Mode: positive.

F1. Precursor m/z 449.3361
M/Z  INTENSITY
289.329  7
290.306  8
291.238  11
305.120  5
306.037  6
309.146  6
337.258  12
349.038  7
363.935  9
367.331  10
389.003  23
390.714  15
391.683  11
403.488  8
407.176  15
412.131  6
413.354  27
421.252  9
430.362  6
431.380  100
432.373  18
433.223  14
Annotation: Ion formula probably C26H45N2O4+. This scan alone may not settle the call. Some main peaks are unassigned, so the spectrum may be mixed. RT = 11.6 min

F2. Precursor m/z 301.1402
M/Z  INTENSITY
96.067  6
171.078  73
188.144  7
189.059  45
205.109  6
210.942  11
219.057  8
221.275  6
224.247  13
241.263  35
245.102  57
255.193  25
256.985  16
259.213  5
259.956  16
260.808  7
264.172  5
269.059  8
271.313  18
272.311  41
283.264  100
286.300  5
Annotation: Ion formula probably C16H22NaO4+. Another ion of the same compound would help confirm this. RT = 11.4 min

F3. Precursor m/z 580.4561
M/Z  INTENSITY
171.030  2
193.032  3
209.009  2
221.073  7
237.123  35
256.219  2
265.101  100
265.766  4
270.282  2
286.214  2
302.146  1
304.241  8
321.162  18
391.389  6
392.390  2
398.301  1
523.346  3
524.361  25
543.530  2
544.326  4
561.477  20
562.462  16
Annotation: Ion formula probably C34H62NO6+. This scan alone may not settle the call. RT = 10.1 min

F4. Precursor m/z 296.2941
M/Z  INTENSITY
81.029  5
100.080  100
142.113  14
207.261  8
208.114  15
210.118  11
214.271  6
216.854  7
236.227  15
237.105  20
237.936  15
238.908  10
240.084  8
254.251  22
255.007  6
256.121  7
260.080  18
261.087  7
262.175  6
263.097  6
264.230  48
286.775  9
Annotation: Ion formula probably C19H38NO+. This scan alone may not settle the call. RT = 10.8 min

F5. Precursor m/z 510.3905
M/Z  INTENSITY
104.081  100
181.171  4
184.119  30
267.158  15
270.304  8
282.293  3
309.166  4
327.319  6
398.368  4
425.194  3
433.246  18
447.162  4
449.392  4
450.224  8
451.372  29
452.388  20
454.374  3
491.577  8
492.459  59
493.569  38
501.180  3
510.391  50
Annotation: Ion formula probably C26H57NO6P+. This scan alone may not settle the call. Some main peaks are unassigned, so the spectrum may be mixed. RT = 9.8 min

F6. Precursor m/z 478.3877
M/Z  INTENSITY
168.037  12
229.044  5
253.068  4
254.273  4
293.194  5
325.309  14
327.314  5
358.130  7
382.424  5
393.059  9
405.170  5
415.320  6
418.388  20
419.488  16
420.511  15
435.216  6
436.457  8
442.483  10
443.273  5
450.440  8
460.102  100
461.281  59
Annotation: Ion formula probably C29H52NO4+. This scan alone may not settle the call. Some main peaks are unassigned, so the spectrum may be mixed. RT = 11.8 min

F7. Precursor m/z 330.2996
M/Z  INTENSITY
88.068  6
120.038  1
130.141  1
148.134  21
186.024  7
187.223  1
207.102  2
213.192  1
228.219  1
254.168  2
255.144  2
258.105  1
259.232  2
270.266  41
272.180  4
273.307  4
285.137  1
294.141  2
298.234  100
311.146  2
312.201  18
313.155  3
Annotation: Ion formula probably C19H40NO3+. Some main peaks are unassigned, so the spectrum may be mixed. RT = 9.9 min

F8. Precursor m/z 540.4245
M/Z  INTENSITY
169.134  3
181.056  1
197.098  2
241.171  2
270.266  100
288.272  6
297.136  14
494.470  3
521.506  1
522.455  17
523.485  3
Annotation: Composition C31H58NO6+; not identified further. This scan alone may not settle the call. Some main peaks are unassigned, so the spectrum may be mixed. RT = 12.5 min

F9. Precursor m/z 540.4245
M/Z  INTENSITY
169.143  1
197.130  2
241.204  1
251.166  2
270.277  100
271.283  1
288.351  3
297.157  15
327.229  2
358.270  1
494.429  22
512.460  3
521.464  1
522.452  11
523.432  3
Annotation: Ion formula probably C31H58NO6+. This scan alone may not settle the call. RT = 12.8 min

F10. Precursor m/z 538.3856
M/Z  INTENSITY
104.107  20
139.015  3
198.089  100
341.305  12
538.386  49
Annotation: Ion C27H57NO7P+, likely [M+H]+ of C27H56NO7P; structure open. (p = 0.87). RT = 10.4 min.
Chance of each structure: CCCCCCCCCCCCCCCCOCC(COP(=O)([O-])OCCC[N+](C)(C)C)OC(C)=O as [M+H]+ (0.07); CCCCCCCCCCCCCCCCOCC(COP(=O)(OC)OCC[N+](C)(C)C)OC(C)=O as [M]+ (0.04); CCCCCCCCCCCCCCCCCC(=O)OCC(O)COP(=O)([O-])OCCC[N+](C)(C)C as [M+H]+ (0.04); something else (0.85)
Peak assignments: 104.107 C5H14NO+; 198.089 C6H17NO4P+; 341.305 C21H41O3+; 538.386 precursor

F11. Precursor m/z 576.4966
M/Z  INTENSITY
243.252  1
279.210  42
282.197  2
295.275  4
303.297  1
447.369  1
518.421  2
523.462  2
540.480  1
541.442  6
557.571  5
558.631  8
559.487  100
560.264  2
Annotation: Composition C36H66NO4+; not identified further. This scan alone may not settle the call. Some main peaks are unassigned, so the spectrum may be mixed. RT = 12.1 min

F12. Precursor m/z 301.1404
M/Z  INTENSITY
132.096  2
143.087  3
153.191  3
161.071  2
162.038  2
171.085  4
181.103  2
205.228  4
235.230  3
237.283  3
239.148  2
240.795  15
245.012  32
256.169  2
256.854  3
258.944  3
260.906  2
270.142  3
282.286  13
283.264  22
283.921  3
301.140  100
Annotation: Ion formula probably C16H22NaO4+. This scan alone may not settle the call. RT = 12.7 min

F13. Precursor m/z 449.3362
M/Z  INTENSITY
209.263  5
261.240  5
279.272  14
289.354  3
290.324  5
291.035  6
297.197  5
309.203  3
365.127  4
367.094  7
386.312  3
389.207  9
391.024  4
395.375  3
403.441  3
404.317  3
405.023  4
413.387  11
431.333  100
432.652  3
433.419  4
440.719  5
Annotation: Composition C26H45N2O4+; not identified further. This scan alone may not settle the call. Some main peaks are unassigned, so the spectrum may be mixed. RT = 10.6 min

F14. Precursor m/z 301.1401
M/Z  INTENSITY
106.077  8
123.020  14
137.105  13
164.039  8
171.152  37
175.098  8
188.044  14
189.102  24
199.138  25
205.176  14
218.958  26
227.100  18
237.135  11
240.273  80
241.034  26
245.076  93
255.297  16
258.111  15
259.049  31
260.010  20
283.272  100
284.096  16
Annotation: Ion formula probably C16H22NaO4+. This scan alone may not settle the call. RT = 13.2 min

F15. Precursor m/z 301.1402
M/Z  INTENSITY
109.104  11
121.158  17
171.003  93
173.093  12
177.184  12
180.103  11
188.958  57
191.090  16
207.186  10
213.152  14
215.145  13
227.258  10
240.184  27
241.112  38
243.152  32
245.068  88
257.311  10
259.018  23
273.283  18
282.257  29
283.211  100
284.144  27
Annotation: Ion formula probably C16H22NaO4+. RT = 11.8 min

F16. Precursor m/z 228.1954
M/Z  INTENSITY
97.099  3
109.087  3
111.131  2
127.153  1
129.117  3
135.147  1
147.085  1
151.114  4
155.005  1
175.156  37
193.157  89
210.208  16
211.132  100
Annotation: Ion formula probably C13H26NO2+. (p = 0.88). RT = 10.2 min.
Peak assignments: 193.157 C13H21O+ (loss of H2O + NH3)

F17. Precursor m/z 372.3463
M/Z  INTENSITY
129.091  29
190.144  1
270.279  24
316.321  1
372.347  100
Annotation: Ion formula probably C22H46NO3+. This scan alone may not settle the call. (p = 0.78). RT = 11.8 min.
Peak assignments: 129.091 C7H13O2+; 270.279 C17H36NO+; 372.347 precursor

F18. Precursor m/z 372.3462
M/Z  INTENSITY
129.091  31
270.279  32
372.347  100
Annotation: Composition C22H46NO3+; not identified further. This scan alone may not settle the call. (p = 0.91). RT = 11.4 min.
Peak assignments: 129.091 C7H13O2+; 270.279 C17H36NO+; 372.347 precursor

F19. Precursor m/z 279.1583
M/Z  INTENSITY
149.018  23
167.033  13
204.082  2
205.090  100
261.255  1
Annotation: Ion C16H23O4+, likely [M+H]+ of C16H22O4; structure open. Some main peaks are unassigned, so the spectrum may be mixed. RT = 11.4 min

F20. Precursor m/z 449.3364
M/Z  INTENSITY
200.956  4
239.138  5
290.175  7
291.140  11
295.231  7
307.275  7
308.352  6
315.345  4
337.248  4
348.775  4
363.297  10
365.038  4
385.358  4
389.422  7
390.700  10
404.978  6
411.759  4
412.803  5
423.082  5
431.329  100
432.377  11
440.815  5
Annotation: Ion formula probably C26H45N2O4+. RT = 12.7 min

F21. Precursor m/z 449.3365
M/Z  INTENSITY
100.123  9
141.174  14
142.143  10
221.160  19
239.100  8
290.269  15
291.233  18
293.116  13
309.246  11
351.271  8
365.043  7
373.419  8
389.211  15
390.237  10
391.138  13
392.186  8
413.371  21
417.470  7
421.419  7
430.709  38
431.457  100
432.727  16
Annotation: Ion formula probably C26H45N2O4+. This scan alone may not settle the call. Some main peaks are unassigned, so the spectrum may be mixed. RT = 12.3 min

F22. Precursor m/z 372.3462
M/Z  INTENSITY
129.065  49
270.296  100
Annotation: Ion formula probably C22H46NO3+. This scan alone may not settle the call. Some main peaks are unassigned, so the spectrum may be mixed. RT = 11.4 min

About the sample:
Source: Homo sapiens
Method: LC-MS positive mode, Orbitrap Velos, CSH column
Extract: modified Folch chloroform/methanol
Material: plasma
Dataset: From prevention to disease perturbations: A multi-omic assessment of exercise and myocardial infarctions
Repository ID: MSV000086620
